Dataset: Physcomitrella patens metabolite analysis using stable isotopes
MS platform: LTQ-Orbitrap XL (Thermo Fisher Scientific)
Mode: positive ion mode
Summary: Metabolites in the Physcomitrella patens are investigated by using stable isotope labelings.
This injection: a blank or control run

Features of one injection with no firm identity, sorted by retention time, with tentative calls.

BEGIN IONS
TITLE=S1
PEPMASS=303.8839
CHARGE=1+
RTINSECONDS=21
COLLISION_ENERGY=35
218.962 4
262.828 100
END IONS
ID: Likely inorganic or metal-containing ion.

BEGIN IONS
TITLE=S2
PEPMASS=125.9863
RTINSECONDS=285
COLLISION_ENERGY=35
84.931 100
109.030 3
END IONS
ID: Likely inorganic or metal-containing ion.

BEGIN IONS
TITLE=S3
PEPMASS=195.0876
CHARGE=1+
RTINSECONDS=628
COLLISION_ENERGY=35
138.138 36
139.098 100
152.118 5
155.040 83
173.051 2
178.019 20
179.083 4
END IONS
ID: Tentative composition C8H11N4O2+. Some main peaks are unassigned, so the spectrum may be mixed.
